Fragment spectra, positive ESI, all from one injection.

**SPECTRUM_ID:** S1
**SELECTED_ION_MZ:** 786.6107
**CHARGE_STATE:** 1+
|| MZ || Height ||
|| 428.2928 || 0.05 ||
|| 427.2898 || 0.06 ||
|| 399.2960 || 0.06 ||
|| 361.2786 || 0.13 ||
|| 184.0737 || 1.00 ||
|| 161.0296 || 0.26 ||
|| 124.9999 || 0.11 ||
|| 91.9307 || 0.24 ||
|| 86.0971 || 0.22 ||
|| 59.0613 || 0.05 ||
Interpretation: Fragments with one fitting formula: 86.0971 C5H12N+, 59.0613 C2H7N2+. RT 402 s.

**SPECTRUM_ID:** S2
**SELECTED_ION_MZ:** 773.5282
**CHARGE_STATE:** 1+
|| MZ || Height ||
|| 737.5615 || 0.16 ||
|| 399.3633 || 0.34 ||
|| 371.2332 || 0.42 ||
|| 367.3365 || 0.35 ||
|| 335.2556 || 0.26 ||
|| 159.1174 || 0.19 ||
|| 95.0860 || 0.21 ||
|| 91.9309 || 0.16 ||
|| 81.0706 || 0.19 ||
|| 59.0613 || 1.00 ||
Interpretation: Best ion formula, uncertain: C38H77O15+. The call may need more than this one scan. Some main peaks are unassigned, so the spectrum may be mixed. RT 952 s.

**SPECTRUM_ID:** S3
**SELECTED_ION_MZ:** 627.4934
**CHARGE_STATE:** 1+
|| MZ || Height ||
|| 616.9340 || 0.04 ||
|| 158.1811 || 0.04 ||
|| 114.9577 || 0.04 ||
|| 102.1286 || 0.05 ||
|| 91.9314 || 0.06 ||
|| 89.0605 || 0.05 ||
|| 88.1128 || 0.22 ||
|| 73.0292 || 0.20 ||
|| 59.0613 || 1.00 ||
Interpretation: Fragments with one fitting formula: 102.1286 C6H16N+, 88.1128 C5H14N+, 73.0292 C3H5O2+, 59.0613 C2H7N2+. Formula candidates: C35H67N2O7+ (score 0.21, explains 74%). RT 825 s.

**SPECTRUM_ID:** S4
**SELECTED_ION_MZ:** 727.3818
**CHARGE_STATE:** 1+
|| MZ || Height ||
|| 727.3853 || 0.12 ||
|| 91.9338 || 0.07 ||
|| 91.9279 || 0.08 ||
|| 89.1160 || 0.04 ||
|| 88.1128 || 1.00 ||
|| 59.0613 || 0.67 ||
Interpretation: Fragments with one fitting formula: 88.1128 C5H14N+, 59.0613 C2H7N2+. RT 287 s.

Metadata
Sample origin: Homo sapiens
MS platform: Q-Exactive
Preparation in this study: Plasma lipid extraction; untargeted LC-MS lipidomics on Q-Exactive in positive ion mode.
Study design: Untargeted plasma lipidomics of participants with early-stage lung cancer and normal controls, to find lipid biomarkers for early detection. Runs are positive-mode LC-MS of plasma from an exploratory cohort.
Clinical group: normal control
Method: positive mode LC-MS, Q-Exactive
Material: plasma
Dataset: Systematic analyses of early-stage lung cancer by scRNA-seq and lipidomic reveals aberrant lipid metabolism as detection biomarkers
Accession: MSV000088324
